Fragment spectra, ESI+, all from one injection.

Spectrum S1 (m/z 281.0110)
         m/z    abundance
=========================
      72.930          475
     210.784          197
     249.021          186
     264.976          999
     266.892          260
Reads as inorganic or metal-containing ion. Confidence 0.65. RT = 16.2 min

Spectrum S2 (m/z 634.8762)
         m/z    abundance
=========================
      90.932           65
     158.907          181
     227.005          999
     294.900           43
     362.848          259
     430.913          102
Reads as inorganic or metal-containing ion. A better scan would help confirm this. Confidence 0.78. RT = 14.7 min

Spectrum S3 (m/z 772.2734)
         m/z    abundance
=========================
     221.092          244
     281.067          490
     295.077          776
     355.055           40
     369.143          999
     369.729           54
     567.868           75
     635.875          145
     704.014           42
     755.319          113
Reads as siloxane background ion. A better scan would help confirm this. Confidence 0.93. RT = 15.7 min

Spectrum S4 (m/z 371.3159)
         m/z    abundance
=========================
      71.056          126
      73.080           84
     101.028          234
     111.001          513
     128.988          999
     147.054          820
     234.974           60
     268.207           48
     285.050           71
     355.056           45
Ion formula probably C22H43O4+. A better scan would help confirm this. Much of the strong signal is not assigned to this ion. RT = 14.5 min

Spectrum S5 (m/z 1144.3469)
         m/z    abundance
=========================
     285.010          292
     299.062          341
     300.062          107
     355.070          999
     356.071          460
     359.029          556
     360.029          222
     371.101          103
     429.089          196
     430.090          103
Reads as siloxane background ion. Confidence 0.95. RT = 15.7 min

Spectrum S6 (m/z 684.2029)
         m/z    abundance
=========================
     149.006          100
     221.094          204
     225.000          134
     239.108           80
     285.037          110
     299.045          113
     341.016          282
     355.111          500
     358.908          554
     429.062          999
Reads as siloxane background ion. A better scan would help confirm this. Confidence 0.93. RT = 14.6 min

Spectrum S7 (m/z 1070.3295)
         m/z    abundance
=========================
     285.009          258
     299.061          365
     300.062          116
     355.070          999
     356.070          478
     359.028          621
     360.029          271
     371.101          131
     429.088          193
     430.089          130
Reads as siloxane background ion. Confidence 0.95. RT = 15.4 min

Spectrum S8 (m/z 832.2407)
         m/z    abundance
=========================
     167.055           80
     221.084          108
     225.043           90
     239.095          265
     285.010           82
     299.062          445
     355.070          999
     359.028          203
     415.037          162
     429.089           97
Reads as siloxane background ion. Confidence 0.95. RT = 15.9 min

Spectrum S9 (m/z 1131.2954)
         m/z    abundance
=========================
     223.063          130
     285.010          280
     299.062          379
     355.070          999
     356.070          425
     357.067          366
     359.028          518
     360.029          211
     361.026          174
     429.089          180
Reads as siloxane background ion. Confidence 0.95. RT = 15.3 min

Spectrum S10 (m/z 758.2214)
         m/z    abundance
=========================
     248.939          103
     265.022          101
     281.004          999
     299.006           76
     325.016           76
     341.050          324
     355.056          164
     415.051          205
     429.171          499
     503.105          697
Reads as siloxane background ion. A better scan would help confirm this. Confidence 0.93. RT = 16.0 min

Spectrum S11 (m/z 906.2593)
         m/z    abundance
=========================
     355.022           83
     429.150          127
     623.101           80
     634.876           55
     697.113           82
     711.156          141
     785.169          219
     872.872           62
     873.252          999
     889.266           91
Reads as siloxane background ion. A better scan would help confirm this. Confidence 0.93. RT = 15.8 min

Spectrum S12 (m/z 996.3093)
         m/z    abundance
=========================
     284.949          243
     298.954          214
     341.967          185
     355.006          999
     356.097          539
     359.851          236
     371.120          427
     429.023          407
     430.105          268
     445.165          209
Reads as siloxane background ion. A better scan would help confirm this. Confidence 0.93. RT = 14.9 min

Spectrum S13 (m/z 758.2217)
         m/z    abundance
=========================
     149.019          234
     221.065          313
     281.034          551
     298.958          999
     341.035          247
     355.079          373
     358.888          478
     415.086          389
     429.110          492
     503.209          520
Reads as siloxane background ion. A better scan would help confirm this. Confidence 0.93. RT = 15.0 min

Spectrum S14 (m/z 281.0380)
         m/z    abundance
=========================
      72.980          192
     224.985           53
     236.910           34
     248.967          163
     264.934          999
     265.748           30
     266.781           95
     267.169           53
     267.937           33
Reads as inorganic or metal-containing ion. Confidence 0.65. RT = 15.9 min

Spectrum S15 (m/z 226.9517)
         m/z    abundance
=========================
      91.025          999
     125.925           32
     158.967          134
Likely salt cluster ion: C3H3O6Na4+. A better scan would help confirm this. Confidence 0.95. RT = 14.5 min

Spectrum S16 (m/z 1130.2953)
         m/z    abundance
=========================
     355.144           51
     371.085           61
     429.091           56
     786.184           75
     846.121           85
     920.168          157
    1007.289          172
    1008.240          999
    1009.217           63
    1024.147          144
Reads as siloxane background ion. A better scan would help confirm this. Confidence 0.93. RT = 15.5 min

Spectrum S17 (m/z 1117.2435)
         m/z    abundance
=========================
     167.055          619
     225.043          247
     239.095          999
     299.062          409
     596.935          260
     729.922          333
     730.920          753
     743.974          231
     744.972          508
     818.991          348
No confident formula. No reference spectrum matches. RT = 15.4 min

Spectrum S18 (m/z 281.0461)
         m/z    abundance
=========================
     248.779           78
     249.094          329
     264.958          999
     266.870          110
Reads as inorganic or metal-containing ion. Confidence 0.65. RT = 16.0 min

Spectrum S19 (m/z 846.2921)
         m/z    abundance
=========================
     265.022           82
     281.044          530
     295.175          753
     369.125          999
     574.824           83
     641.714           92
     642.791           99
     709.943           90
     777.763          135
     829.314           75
Reads as siloxane background ion. A better scan would help confirm this. Confidence 0.93. RT = 16.1 min

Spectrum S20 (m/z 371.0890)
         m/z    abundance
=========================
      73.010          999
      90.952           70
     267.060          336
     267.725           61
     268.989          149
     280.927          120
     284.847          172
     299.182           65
No confident formula. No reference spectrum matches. RT = 15.4 min

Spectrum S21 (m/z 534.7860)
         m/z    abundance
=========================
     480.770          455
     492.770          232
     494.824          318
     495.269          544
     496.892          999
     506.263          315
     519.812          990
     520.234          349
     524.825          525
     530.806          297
Reads as inorganic or metal-containing ion. Confidence 0.65. RT = 14.8 min

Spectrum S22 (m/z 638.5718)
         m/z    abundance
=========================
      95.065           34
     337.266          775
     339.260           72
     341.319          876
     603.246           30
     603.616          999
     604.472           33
Ion formula probably C39H76NO5+. Much of the strong signal is not assigned to this ion. RT = 14.6 min

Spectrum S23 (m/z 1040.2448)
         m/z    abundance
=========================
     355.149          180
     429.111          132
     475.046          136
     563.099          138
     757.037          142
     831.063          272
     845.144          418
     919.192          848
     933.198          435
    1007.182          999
Reads as siloxane background ion. A better scan would help confirm this. Confidence 0.93. RT = 16.1 min

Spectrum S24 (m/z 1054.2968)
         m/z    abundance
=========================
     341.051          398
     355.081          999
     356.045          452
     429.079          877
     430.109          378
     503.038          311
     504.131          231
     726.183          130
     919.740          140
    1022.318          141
Reads as siloxane background ion. A better scan would help confirm this. Confidence 0.93. RT = 16.2 min

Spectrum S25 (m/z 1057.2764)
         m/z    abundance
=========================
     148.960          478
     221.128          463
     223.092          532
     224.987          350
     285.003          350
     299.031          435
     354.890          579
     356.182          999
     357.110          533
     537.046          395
Reads as siloxane background ion. A better scan would help confirm this. Confidence 0.93. RT = 14.6 min

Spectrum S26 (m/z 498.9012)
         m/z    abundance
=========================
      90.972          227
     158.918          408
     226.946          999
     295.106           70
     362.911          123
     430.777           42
Reads as inorganic or metal-containing ion. Confidence 0.65. RT = 14.7 min

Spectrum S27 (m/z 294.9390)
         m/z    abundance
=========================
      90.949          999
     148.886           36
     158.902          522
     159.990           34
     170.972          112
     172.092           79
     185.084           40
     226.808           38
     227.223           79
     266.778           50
Reads as inorganic or metal-containing ion. Confidence 0.65. RT = 14.6 min

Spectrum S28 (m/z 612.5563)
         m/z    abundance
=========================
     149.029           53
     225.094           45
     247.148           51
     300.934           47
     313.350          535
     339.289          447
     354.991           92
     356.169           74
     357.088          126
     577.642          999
Ion formula probably C37H74NO5+. Much of the strong signal is not assigned to this ion. RT = 14.4 min

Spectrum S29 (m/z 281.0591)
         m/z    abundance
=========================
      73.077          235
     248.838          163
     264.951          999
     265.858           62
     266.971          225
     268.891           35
Reads as inorganic or metal-containing ion. Confidence 0.65. RT = 15.4 min

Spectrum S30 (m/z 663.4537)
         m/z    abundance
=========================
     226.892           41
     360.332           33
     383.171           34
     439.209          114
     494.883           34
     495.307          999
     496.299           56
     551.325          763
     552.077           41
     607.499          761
Ion formula probably C42H64O4P+. RT = 14.4 min

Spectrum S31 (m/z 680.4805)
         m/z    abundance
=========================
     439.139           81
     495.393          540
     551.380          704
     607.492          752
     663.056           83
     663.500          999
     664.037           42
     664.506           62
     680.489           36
Ion formula probably C42H67NO4P+. This ion alone may not settle the call. RT = 14.8 min

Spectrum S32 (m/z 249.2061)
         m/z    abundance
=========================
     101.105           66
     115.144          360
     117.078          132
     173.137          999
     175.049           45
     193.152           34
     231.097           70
Ion formula C13H29O4+; adduct and structure open. A better scan would help confirm this. Much of the strong signal is not assigned to this ion. RT = 14.7 min

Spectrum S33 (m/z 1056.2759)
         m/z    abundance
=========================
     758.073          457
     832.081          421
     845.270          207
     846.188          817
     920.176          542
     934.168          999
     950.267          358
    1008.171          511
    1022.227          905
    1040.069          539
Reads as siloxane background ion. A better scan would help confirm this. Confidence 0.93. RT = 15.6 min

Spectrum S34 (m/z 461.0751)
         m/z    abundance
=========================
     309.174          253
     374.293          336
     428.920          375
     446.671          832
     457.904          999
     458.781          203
Reads as inorganic or metal-containing ion. Confidence 0.65. RT = 14.4 min

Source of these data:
Organism or sample type: Komagataella phaffii
Instrument: Orbitrap ID-X
Preparation in this study: Reverse phase Acquity HSS T3 column (2.1x150 mm, 1.8 um), ACN/water and IPA/ACN with ammonium formate and formic acid, 23 min gradient; Orbitrap ID-X, positive mode, MSn with ion trap MS3.
Run details: material: yeast cells; method: reverse phase, positive mode, MSn (MS3) on Orbitrap ID-X
Dataset: Komagataella phaffii lipids RP IDX
